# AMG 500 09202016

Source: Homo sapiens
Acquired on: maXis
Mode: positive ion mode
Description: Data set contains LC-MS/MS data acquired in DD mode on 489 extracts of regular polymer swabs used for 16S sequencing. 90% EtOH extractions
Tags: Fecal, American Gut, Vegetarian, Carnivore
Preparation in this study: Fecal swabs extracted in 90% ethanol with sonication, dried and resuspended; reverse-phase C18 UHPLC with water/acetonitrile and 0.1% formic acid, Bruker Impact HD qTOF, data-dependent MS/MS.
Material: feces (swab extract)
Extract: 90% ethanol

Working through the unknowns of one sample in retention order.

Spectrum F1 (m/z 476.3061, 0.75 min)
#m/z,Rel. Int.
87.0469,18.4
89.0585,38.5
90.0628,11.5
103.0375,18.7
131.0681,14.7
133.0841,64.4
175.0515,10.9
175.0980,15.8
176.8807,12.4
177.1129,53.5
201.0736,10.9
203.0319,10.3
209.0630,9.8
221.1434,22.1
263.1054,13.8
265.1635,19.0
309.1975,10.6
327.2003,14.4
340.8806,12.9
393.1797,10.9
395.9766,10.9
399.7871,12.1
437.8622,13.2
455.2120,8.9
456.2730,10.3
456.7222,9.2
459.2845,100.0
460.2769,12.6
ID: Ion formula C20H46NO11+; adduct and structure open.

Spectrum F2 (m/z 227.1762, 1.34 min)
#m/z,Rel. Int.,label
107.9746,8.8,
114.0915,100.0,C6H12NO+
114.9735,13.4,
117.9829,6.2,
121.0599,7.5,
124.9845,11.9,
131.9736,8.3,
141.9838,8.0,
150.9135,6.2,
163.9401,6.7,
164.9049,8.3,
184.9685,10.3,
186.9506,5.2,
202.9567,4.7,
225.1460,6.2,
ID: Tentative composition C12H23N2O2+. A better scan would help confirm this. Estimated probability 0.74.

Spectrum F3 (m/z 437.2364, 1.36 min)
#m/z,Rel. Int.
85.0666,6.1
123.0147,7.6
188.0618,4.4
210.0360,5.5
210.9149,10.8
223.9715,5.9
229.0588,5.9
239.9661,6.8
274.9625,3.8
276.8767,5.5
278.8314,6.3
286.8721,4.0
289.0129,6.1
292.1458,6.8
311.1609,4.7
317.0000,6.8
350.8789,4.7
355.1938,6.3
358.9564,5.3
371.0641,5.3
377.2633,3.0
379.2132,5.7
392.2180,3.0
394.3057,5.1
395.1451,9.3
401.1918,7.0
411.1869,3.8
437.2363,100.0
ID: Tentative composition C18H38NaO10+. This ion alone may not settle the call.

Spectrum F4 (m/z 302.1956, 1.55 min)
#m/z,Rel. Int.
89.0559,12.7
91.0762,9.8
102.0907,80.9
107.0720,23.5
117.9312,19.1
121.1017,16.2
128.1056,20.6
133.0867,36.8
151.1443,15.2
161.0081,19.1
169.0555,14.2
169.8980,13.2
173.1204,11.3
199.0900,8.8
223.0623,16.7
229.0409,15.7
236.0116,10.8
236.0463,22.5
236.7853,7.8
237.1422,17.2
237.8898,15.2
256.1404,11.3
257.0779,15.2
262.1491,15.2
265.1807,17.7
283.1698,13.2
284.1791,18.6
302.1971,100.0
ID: Tentative composition C15H28NO5+.

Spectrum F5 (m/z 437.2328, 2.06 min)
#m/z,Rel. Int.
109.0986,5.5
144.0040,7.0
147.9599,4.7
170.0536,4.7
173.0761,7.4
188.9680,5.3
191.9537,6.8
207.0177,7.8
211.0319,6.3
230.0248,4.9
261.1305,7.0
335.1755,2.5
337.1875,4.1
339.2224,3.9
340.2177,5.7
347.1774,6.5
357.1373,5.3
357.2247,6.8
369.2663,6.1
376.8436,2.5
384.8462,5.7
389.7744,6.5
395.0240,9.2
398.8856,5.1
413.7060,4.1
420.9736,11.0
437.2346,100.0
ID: Tentative composition C18H38NaO10+. This ion alone may not settle the call.

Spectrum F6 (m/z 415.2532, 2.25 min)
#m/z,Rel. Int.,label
87.0439,11.7,C4H7O2+
89.0591,100.0,C4H9O2+
90.0623,7.9,
107.0703,8.6,C4H11O3+
133.0841,43.0,
134.0896,7.4,
175.0965,7.3,C8H15O4+
177.1120,32.4,C8H17O4+
221.1340,8.5,
239.1515,6.6,
272.1580,4.2,
283.1798,4.8,
371.2280,6.6,C16H35O9+ (C2H4O lost)
372.2283,5.1,
413.2769,6.2,
415.2508,10.1,C18H39O10+ (precursor)
ID: [M+H]+ of C18H38O10, probably Nonaethylene glycol, OCCOCCOCCOCCOCCOCCOCCOCCOCCO. Class: Organooxygen compounds. A better scan would help confirm this. Estimated probability 0.90.
Possible structures for C18H38O10 [M+H]+ (probability): 0.90 Nonaethylene glycol, OCCOCCOCCOCCOCCOCCOCCOCCOCCO | 0.10 not listed

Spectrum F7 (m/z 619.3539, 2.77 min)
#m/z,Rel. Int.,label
87.0433,12.1,C4H7O2+
89.0590,100.0,C4H9O2+
117.0530,4.2,
131.0695,10.9,C6H11O3+
133.0858,75.9,C6H13O3+
148.0772,4.1,
161.0816,13.6,C7H13O4+
175.0960,5.2,C8H15O4+
177.1109,29.2,C8H17O4+
205.1088,31.8,
206.1095,4.6,
221.1400,13.5,
249.1280,5.2,C18H17O+
309.1926,4.0,
379.1247,5.3,
ID: Ion C27H55O15+, likely [M+H]+ of C27H54O15; structure open. Estimated probability 0.71.
Possible structures for C27H54O15 [M+H]+ (probability): 0.23 O=C(O)CCOCCOCCOCCOCCOCCOCCOCCOCCOCCOCCOCCOCCO | 0.17 COC(=O)COCCOCCOCCOCCOCCOCCOCCOCCOCCOCCOCCOCCO | 0.60 not listed

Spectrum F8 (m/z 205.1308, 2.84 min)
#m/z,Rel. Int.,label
155.9745,1.7,
166.9741,1.2,
178.0778,1.8,
178.1201,29.1,C9H17NNaO+ (HCN lost)
179.1215,3.1,
186.0679,1.7,
187.0739,1.6,
196.1307,4.2,
196.9706,2.0,
197.1349,1.5,
205.1306,100.0,C10H18N2NaO+ (precursor)
ID: Ion formula C10H18N2NaO+; adduct and structure open. A better scan would help confirm this. Estimated probability 0.93.

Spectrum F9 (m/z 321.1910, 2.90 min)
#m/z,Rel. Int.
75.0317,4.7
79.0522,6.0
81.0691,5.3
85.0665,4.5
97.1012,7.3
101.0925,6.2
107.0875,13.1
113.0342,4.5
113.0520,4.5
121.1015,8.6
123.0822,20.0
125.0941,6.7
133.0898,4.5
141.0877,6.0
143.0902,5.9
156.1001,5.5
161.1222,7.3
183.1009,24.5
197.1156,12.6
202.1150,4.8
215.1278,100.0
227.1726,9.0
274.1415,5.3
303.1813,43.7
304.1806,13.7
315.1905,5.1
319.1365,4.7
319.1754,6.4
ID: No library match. Formula candidates: C15H29O7+ (score 0.87, explains 42%). If right, neutral C15H28O7, [M+H]+. If C15H29O7+: main product ions: 303.1813 C15H27O6+, 215.1278 C11H19O4+, 121.1015 C9H13+, 97.1012 C7H13+, 81.0691 C6H9+. Mass differences fit H2O to 303.1813.

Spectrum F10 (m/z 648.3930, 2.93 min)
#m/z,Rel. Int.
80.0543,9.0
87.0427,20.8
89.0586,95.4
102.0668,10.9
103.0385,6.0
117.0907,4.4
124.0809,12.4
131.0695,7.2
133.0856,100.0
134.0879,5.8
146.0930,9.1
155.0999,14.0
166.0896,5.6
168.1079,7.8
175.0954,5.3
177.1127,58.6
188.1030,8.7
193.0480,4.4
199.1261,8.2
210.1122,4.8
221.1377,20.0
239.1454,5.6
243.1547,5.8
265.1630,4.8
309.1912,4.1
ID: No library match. No formula scored well. By mass alone: 103.0385 C4H7O3+, 89.0586 C4H9O2+. Commonly read as 89.0586 (polyethylene glycol unit), though other structures fit.

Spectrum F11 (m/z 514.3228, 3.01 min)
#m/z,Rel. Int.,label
87.0418,5.5,
89.0590,39.0,C4H9O2+
124.0807,5.7,
133.0853,24.2,C6H13O3+
144.0775,6.0,
166.0904,4.7,
177.1122,16.9,C8H17O4+
215.1278,100.0,C11H19O4+
216.1311,11.5,
259.1562,6.1,
303.1812,11.0,
347.2063,10.0,
479.2856,22.8,C23H43O10+ (H2O + NH3 lost)
497.2955,6.3,C23H45O11+ (NH3 lost)
ID: Ion C23H48NO11+, likely [M+NH4]+ of C23H44O11; structure open. Estimated probability 0.88.
Possible structures for C23H44O11 [M+NH4]+ (probability): 0.18 O=C(O)CCCCCCCC(=O)OCCOCCOCCOCCOCCOCCOCCO (in silico) | 0.82 not listed

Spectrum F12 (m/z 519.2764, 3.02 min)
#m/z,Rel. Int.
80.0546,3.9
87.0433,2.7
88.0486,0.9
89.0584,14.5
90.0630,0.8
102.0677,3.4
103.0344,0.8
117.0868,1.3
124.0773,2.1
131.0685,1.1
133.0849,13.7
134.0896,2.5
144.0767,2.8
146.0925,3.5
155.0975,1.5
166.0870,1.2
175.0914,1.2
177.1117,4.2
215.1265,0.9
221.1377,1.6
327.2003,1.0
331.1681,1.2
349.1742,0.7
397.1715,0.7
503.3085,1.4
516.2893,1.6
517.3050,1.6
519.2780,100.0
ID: Ion formula C23H44NaO11+; adduct and structure open. This ion alone may not settle the call.

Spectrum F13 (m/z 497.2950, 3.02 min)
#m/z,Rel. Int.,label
80.0540,5.9,
89.0587,37.3,C4H9O2+
102.0680,7.0,
124.0802,5.1,
125.0971,6.3,
133.0851,21.2,C6H13O3+
144.0781,6.9,
155.0959,5.8,
177.1152,7.6,
185.1161,4.5,C10H17O3+
197.1174,6.2,C11H17O3+
215.1265,100.0,C11H19O4+
216.1303,11.7,
241.0866,4.2,C15H13O3+
241.1417,4.4,C13H21O4+
259.1518,15.3,
303.1786,17.3,C15H27O6+
347.2007,5.3,
435.2528,6.9,
479.2826,6.9,C23H43O10+ (H2O lost)
495.2651,4.8,
ID: Tentative composition C23H45O11+. Estimated probability 0.67.
Possible structures for C23H44O11 [M+H]+ (probability): 0.13 O=C(O)CCCCCCCC(=O)OCCOCCOCCOCCOCCOCCOCCO (in silico) | 0.87 not listed

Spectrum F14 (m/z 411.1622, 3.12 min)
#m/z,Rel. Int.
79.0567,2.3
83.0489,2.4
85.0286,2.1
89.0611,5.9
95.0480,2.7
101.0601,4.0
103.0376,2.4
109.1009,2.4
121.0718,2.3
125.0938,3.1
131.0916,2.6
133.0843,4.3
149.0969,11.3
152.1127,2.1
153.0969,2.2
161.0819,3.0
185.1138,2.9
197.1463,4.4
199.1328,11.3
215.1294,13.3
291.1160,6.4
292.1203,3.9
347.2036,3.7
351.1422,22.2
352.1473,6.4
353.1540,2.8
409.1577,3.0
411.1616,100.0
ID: Tentative composition C18H28NaO9+. A better scan would help confirm this.

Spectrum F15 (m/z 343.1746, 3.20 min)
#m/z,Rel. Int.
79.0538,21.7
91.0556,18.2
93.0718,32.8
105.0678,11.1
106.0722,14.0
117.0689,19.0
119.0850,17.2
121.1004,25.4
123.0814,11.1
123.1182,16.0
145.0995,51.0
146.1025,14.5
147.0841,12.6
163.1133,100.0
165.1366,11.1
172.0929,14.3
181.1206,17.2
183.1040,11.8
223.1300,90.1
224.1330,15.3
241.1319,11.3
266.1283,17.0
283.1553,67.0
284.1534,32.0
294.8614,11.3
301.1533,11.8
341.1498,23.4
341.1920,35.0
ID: Ion C17H27O7+, likely [M+H]+ of C17H26O7; structure open. Much of the strong signal is not assigned to this ion.
